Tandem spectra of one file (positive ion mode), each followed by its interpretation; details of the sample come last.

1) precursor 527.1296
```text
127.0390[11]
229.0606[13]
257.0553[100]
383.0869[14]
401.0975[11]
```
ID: Ranked ion formulas (unconfirmed): C25H23N2O11+ (score 0.61, explains 100%). If C25H23N2O11+: peaks explained: 401.0975 C19H17N2O8+, 383.0869 C19H15N2O7+, 257.0553 C13H9N2O4+, 229.0606 C12H9N2O3+. Elutes at 5.4 min.

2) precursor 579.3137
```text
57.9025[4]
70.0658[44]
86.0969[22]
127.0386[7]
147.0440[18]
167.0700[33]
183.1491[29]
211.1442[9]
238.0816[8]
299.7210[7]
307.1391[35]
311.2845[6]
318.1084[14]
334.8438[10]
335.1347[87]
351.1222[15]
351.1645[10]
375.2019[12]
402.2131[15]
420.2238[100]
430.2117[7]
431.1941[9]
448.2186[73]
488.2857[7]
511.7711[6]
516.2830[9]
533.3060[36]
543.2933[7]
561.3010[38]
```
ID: Ion C27H43N6O8+, likely [M+H]+ of C27H42N6O8; structure open. Elutes at 5.4 min.
Annotated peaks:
- m/z 543.2933 C27H39N6O6+ (2 H2O lost)
- m/z 516.2830 C26H38N5O6+ (CH5NO2 lost)
- m/z 488.2857 C25H38N5O5+ (C2H5NO3 lost)
- m/z 448.2186 C21H30N5O6+
- m/z 430.2117 C26H28N3O3+
- m/z 420.2238 C20H30N5O5+
- m/z 335.1347 C15H19N4O5+
- m/z 318.1084 C15H16N3O5+
- m/z 238.0816 C10H12N3O4+
- m/z 211.1442 C11H19N2O2+
- m/z 183.1491 C10H19N2O+
- m/z 167.0700 C9H11O3+
- m/z 147.0440 C9H7O2+
- m/z 86.0969 C5H12N+
- m/z 70.0658 C4H8N+

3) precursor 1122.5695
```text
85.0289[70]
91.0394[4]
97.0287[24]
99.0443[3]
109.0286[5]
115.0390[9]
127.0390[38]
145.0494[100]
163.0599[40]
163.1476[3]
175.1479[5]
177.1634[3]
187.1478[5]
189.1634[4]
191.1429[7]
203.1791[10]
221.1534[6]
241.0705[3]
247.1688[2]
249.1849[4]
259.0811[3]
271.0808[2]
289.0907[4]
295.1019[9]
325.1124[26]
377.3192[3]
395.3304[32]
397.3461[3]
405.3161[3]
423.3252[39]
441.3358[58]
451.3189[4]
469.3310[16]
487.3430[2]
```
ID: [M+NH4]+ of C53H84O24; a weak lead is CC1(C)CCC2(C(=O)OC3OC(COC4OC(CO)C(O)C(O)C4OC4OC(CO)C(O)C(O)C4O)C(O)C(O)C3O)CCC3(C)C(=CCC4C5(C)CCC(OC6OC(CO)C(O)C6O)C(C)(C(=O)O)C5CCC43C)C2C1 or something close to it. Class: Prenol lipids. Elutes at 5.4 min.
Annotated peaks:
- m/z 469.3310 C30H45O4+
- m/z 441.3358 C29H45O3+
- m/z 423.3252 C29H43O2+
- m/z 395.3304 C28H43O+
- m/z 325.1124 C12H21O10+
- m/z 295.1019 C11H19O9+
- m/z 221.1534 C14H21O2+
- m/z 203.1791 C15H23+
- m/z 191.1429 C13H19O+
- m/z 189.1634 C14H21+
- m/z 187.1478 C14H19+
- m/z 175.1479 C13H19+
- m/z 163.0599 C6H11O5+
- m/z 145.0494 C6H9O4+
- m/z 115.0390 C5H7O3+
- m/z 109.0286 C6H5O2+
- m/z 97.0287 C5H5O2+
- m/z 91.0394 C3H7O3+
- m/z 85.0289 C4H5O2+

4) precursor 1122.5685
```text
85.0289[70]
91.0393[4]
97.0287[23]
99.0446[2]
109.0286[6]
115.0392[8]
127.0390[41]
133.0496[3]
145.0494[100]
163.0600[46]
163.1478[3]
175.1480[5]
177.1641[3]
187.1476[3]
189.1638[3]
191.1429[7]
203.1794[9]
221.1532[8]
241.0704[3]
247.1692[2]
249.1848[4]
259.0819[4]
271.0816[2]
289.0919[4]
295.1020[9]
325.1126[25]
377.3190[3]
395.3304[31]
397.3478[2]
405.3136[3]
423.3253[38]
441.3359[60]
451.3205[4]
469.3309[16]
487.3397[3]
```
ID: [M+NH4]+ of C53H84O24; a weak lead is CC1(C)CCC2(C(=O)OC3OC(COC4OC(CO)C(O)C(O)C4OC4OC(CO)C(O)C(O)C4O)C(O)C(O)C3O)CCC3(C)C(=CCC4C5(C)CCC(OC6OC(CO)C(O)C6O)C(C)(C(=O)O)C5CCC43C)C2C1 or something close to it. Class: Prenol lipids. Elutes at 5.5 min.
Annotated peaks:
- m/z 469.3309 C30H45O4+
- m/z 451.3205 C30H43O3+
- m/z 441.3359 C29H45O3+
- m/z 423.3253 C29H43O2+
- m/z 395.3304 C28H43O+
- m/z 325.1126 C12H21O10+
- m/z 295.1020 C11H19O9+
- m/z 289.0919 C12H17O8+
- m/z 249.1848 C16H25O2+
- m/z 221.1532 C14H21O2+
- m/z 203.1794 C15H23+
- m/z 191.1429 C13H19O+
- m/z 175.1480 C13H19+
- m/z 163.0600 C6H11O5+
- m/z 145.0494 C6H9O4+
- m/z 115.0392 C5H7O3+
- m/z 109.0286 C6H5O2+
- m/z 97.0287 C5H5O2+
- m/z 91.0393 C3H7O3+
- m/z 85.0289 C4H5O2+

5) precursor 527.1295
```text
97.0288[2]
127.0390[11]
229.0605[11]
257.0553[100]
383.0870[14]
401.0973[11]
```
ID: Ranked ion formulas (unconfirmed): C25H23N2O11+ (score 0.59, explains 96%). If C25H23N2O11+: fragments: 401.0973 C19H17N2O8+, 383.0870 C19H15N2O7+, 257.0553 C13H9N2O4+, 229.0605 C12H9N2O3+. Elutes at 5.5 min.

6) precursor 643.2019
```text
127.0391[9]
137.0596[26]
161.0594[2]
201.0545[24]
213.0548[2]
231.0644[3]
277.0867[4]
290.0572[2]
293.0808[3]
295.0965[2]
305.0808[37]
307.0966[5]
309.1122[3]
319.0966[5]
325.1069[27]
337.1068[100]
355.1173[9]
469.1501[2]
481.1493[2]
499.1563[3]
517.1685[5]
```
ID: Ion C32H35O14+, likely [M+H]+ of C32H34O14; structure open. Elutes at 5.5 min.
Annotated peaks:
- m/z 355.1173 C20H19O6+
- m/z 337.1068 C20H17O5+
- m/z 325.1069 C19H17O5+
- m/z 319.0966 C20H15O4+
- m/z 307.0966 C19H15O4+
- m/z 305.0808 C19H13O4+
- m/z 201.0545 C12H9O3+
- m/z 137.0596 C8H9O2+
Ranked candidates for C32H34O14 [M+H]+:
- COc1cc(C2Oc3c(OC)cc(C=CC(=O)OCC4OC(Oc5c(C)occc5=O)C(O)C(O)C4O)cc3C2CO)ccc1O (in silico), p=0.12
- something else, p=0.88

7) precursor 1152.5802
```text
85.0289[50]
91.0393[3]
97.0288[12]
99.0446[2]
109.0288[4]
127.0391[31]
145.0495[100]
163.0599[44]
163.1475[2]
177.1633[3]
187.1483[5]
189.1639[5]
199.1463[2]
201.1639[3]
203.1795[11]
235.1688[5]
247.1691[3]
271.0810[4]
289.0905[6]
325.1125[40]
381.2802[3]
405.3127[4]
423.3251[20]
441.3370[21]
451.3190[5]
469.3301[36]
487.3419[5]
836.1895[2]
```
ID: Ion C54H90NO25+, likely [M+NH4]+ of C54H86O25; structure open. Class: Prenol lipids. Elutes at 5.5 min.
Annotated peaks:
- m/z 487.3419 C30H47O5+
- m/z 469.3301 C30H45O4+
- m/z 441.3370 C29H45O3+
- m/z 423.3251 C29H43O2+
- m/z 325.1125 C12H21O10+
- m/z 235.1688 C15H23O2+
- m/z 203.1795 C15H23+
- m/z 189.1639 C14H21+
- m/z 187.1483 C14H19+
- m/z 163.0599 C6H11O5+
- m/z 145.0495 C6H9O4+
- m/z 109.0288 C6H5O2+
- m/z 97.0288 C5H5O2+
- m/z 85.0289 C4H5O2+
Ranked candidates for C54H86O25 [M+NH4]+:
- CC1(C)CCC2(C(=O)OC3OC(COC4OC(CO)C(O)C(O)C4O)C(O)C(O)C3OC3OC(CO)C(O)C(O)C3O)CCC3(C)C(=CCC4C5(C)CCC(O)C(C)(C(=O)OC6OC(CO)C(O)C(O)C6O)C5CCC43C)C2C1, p=0.11
- Glanduloside A, CC1(C)CCC2(C(=O)OC3OC(COC4OC(CO)C(O)C(O)C4O)C(O)C(OC4OC(CO)C(O)C(O)C4O)C3O)CCC3(C)C(=CCC4C5(C)CCC(O)C(C)(C(=O)OC6OC(CO)C(O)C(O)C6O)C5CCC43C)C2C1, p=0.10
- CC1(C)CCC2(C(=O)OC3OC(COC4OC(CO)C(O)C(O)C4OC4OC(CO)C(O)C(O)C4O)C(O)C(O)C3O)CCC3(C)C(=CCC4C5(C)CCC(OC6OC(CO)C(O)C(O)C6O)C(C)(C(=O)O)C5CCC43C)C2C1, p=0.09
- vaccaroid A, CC1(C)CCC2(C(=O)OC3OC(COC4OC(CO)C(O)C(O)C4OC4OC(CO)C(O)C(O)C4O)C(O)C(OC4OC(CO)C(O)C(O)C4O)C3O)CCC3(C)C(=CCC4C5(C)CCC(O)C(C)(C(=O)O)C5CCC43C)C2C1, p=0.03
- something else, p=0.67

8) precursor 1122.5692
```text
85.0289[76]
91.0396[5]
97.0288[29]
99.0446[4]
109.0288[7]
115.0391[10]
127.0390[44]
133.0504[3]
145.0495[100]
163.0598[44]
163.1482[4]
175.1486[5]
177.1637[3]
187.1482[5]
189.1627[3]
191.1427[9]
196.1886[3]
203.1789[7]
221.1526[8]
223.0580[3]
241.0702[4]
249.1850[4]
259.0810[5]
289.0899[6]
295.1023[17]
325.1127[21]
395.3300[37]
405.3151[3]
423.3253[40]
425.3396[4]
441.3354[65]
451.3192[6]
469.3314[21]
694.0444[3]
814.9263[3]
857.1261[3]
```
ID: [M+NH4]+ of C53H84O24; a weak lead is CC1(C)CCC2(C(=O)OC3OC(COC4OC(CO)C(O)C(O)C4OC4OC(CO)C(O)C(O)C4O)C(O)C(O)C3O)CCC3(C)C(=CCC4C5(C)CCC(OC6OC(CO)C(O)C6O)C(C)(C(=O)O)C5CCC43C)C2C1 or something close to it. Class: Prenol lipids. Elutes at 5.5 min.
Annotated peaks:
- m/z 469.3314 C30H45O4+
- m/z 441.3354 C29H45O3+
- m/z 423.3253 C29H43O2+
- m/z 395.3300 C28H43O+
- m/z 325.1127 C12H21O10+
- m/z 295.1023 C11H19O9+
- m/z 259.0810 C11H15O7+
- m/z 249.1850 C16H25O2+
- m/z 203.1789 C15H23+
- m/z 191.1427 C13H19O+
- m/z 187.1482 C14H19+
- m/z 175.1486 C13H19+
- m/z 163.0598 C6H11O5+
- m/z 145.0495 C6H9O4+
- m/z 115.0391 C5H7O3+
- m/z 109.0288 C6H5O2+
- m/z 97.0288 C5H5O2+
- m/z 91.0396 C3H7O3+
- m/z 85.0289 C4H5O2+

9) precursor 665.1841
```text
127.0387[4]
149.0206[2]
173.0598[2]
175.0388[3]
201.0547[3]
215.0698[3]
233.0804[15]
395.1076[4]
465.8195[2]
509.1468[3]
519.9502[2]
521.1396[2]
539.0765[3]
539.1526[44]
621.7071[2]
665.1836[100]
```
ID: Ion C32H34NaO14+, likely [M+Na]+ of C32H34O14; structure open. This ion alone may not settle the call. Elutes at 5.5 min.
Annotated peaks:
- m/z 665.1836 C32H34NaO14+ precursor
- m/z 539.1526 C26H28NaO11+
- m/z 233.0804 C13H13O4+
- m/z 215.0698 C13H11O3+
- m/z 201.0547 C12H9O3+
- m/z 175.0388 C10H7O3+
- m/z 149.0206 C6H6NaO3+

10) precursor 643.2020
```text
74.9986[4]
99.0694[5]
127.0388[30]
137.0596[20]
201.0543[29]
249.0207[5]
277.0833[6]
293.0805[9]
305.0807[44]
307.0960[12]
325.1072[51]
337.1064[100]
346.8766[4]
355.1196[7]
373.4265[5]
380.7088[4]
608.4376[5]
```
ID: Ion C32H35O14+, likely [M+H]+ of C32H34O14; structure open. Elutes at 5.5 min.
Annotated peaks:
- m/z 337.1064 C20H17O5+
- m/z 325.1072 C19H17O5+
- m/z 307.0960 C19H15O4+
- m/z 305.0807 C19H13O4+
- m/z 293.0805 C18H13O4+
- m/z 201.0543 C12H9O3+
- m/z 137.0596 C8H9O2+
Ranked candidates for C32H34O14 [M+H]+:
- COc1cc(C2Oc3c(OC)cc(C=CC(=O)OCC4OC(Oc5c(C)occc5=O)C(O)C(O)C4O)cc3C2CO)ccc1O (in silico), p=0.12
- something else, p=0.88

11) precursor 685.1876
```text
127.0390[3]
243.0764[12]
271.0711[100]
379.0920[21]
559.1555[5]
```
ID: Ranked ion formulas (unconfirmed): C32H33N2O15+ (score 0.53, explains 100%). If C32H33N2O15+: assigned ions: 559.1555 C26H27N2O12+, 379.0920 C20H15N2O6+, 271.0711 C14H11N2O4+, 243.0764 C13H11N2O3+. Elutes at 5.6 min.

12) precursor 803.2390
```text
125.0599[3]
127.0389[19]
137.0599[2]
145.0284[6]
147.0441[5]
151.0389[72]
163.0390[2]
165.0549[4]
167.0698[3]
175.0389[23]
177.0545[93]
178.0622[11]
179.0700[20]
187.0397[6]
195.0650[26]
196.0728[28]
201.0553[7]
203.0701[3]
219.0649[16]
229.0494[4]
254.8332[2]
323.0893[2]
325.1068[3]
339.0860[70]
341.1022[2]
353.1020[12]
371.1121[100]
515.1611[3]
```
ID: Tentative composition C38H43O19+. This ion alone may not settle the call. Elutes at 5.6 min.
Annotated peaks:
- m/z 371.1121 C20H19O7+
- m/z 353.1020 C20H17O6+
- m/z 339.0860 C19H15O6+
- m/z 229.0494 C13H9O4+
- m/z 219.0649 C12H11O4+
- m/z 201.0553 C12H9O3+
- m/z 196.0728 C10H12O4+•
- m/z 195.0650 C10H11O4+
- m/z 187.0397 C11H7O3+
- m/z 179.0700 C10H11O3+
- m/z 178.0622 C10H10O3+•
- m/z 177.0545 C10H9O3+
- m/z 175.0389 C10H7O3+
- m/z 151.0389 C8H7O3+
- m/z 147.0441 C9H7O2+
- m/z 145.0284 C9H5O2+

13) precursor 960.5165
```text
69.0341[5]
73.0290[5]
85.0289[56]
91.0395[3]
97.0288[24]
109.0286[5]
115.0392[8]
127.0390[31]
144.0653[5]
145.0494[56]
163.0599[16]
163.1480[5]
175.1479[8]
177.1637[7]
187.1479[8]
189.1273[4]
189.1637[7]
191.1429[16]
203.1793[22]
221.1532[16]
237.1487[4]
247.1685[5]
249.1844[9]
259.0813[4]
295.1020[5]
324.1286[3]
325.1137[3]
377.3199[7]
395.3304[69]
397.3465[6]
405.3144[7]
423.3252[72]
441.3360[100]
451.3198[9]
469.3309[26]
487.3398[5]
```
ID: [M+NH4]+ of C47H74O19; a weak lead is CC1(C)CCC2(C(=O)OC3OC(COC4OC(CO)C(O)C(O)C4O)C(O)C(O)C3O)CCC3(C)C(=CCC4C5(C)CCC(OC6OCC(O)C(O)C6O)C(C)(C(=O)O)C5CCC43C)C2C1 or something close to it. Class: Prenol lipids. Elutes at 5.6 min.
Annotated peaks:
- m/z 469.3309 C30H45O4+
- m/z 451.3198 C30H43O3+
- m/z 441.3360 C29H45O3+
- m/z 423.3252 C29H43O2+
- m/z 405.3144 C29H41O+
- m/z 397.3465 C28H45O+
- m/z 395.3304 C28H43O+
- m/z 377.3199 C28H41+
- m/z 295.1020 C11H19O9+
- m/z 249.1844 C16H25O2+
- m/z 247.1685 C16H23O2+
- m/z 221.1532 C14H21O2+
- m/z 203.1793 C15H23+
- m/z 191.1429 C13H19O+
- m/z 189.1637 C14H21+
- m/z 187.1479 C14H19+
- m/z 177.1637 C13H21+
- m/z 175.1479 C13H19+
- m/z 163.1480 C12H19+
- m/z 163.0599 C6H11O5+
- m/z 145.0494 C6H9O4+
- m/z 115.0392 C5H7O3+
- m/z 109.0286 C6H5O2+
- m/z 97.0288 C5H5O2+
- m/z 85.0289 C4H5O2+
- m/z 73.0290 C3H5O2+
- m/z 69.0341 C4H5O+

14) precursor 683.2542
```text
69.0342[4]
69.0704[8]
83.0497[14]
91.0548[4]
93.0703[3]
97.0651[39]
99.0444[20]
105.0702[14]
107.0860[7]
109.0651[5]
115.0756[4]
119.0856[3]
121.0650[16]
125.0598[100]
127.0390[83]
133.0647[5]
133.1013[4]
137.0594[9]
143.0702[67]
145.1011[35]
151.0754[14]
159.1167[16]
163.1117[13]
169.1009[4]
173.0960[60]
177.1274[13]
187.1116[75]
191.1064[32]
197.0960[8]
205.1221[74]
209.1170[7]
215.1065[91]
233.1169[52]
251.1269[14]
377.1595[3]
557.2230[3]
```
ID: Tentative composition C32H43O16+. Elutes at 5.6 min.
Annotated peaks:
- m/z 251.1269 C14H19O4+
- m/z 233.1169 C14H17O3+
- m/z 215.1065 C14H15O2+
- m/z 209.1170 C12H17O3+
- m/z 205.1221 C13H17O2+
- m/z 197.0960 C14H13O+
- m/z 191.1064 C12H15O2+
- m/z 187.1116 C13H15O+
- m/z 177.1274 C12H17O+
- m/z 173.0960 C12H13O+
- m/z 163.1117 C11H15O+
- m/z 159.1167 C12H15+
- m/z 151.0754 C9H11O2+
- m/z 145.1011 C11H13+
- m/z 143.0702 C7H11O3+
- m/z 137.0594 C8H9O2+
- m/z 133.0647 C9H9O+
- m/z 125.0598 C7H9O2+
- m/z 121.0650 C8H9O+
- m/z 109.0651 C7H9O+
- m/z 107.0860 C8H11+
- m/z 105.0702 C8H9+
- m/z 99.0444 C5H7O2+
- m/z 97.0651 C6H9O+
- m/z 83.0497 C5H7O+
- m/z 69.0704 C5H9+

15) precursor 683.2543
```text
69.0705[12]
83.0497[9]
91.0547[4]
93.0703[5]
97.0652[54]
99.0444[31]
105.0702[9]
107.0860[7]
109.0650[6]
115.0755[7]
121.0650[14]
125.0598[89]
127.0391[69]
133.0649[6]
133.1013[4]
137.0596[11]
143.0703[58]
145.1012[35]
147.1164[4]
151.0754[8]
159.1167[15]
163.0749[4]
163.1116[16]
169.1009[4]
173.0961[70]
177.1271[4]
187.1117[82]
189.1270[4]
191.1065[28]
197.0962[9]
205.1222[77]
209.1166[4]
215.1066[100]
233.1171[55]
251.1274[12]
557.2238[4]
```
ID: Tentative composition C32H43O16+. Elutes at 5.6 min.
Annotated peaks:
- m/z 557.2238 C26H37O13+
- m/z 251.1274 C14H19O4+
- m/z 233.1171 C14H17O3+
- m/z 215.1066 C14H15O2+
- m/z 205.1222 C13H17O2+
- m/z 197.0962 C14H13O+
- m/z 191.1065 C12H15O2+
- m/z 187.1117 C13H15O+
- m/z 177.1271 C12H17O+
- m/z 173.0961 C12H13O+
- m/z 169.1009 C13H13+
- m/z 163.1116 C11H15O+
- m/z 159.1167 C12H15+
- m/z 151.0754 C9H11O2+
- m/z 145.1012 C11H13+
- m/z 143.0703 C7H11O3+
- m/z 137.0596 C8H9O2+
- m/z 133.1013 C10H13+
- m/z 133.0649 C9H9O+
- m/z 125.0598 C7H9O2+
- m/z 121.0650 C8H9O+
- m/z 115.0755 C6H11O2+
- m/z 109.0650 C7H9O+
- m/z 107.0860 C8H11+
- m/z 105.0702 C8H9+
- m/z 99.0444 C5H7O2+
- m/z 97.0652 C6H9O+
- m/z 93.0703 C7H9+
- m/z 91.0547 C7H7+
- m/z 83.0497 C5H7O+
- m/z 69.0705 C5H9+

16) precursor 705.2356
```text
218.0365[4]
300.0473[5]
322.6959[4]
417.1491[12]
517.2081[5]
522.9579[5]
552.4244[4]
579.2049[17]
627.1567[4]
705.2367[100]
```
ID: Ion C32H42NaO16+, likely [M+Na]+ of C32H42O16; structure open. This scan alone may not settle the call. Elutes at 5.6 min.
Annotated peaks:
- m/z 705.2367 C32H42NaO16+ precursor
- m/z 579.2049 C26H36NaO13+
- m/z 517.2081 C27H33O10+
- m/z 300.0473 C12H12O9+•

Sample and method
Organism: Saponaria officinalis
Acquired on: Orbitrap Fusion
Study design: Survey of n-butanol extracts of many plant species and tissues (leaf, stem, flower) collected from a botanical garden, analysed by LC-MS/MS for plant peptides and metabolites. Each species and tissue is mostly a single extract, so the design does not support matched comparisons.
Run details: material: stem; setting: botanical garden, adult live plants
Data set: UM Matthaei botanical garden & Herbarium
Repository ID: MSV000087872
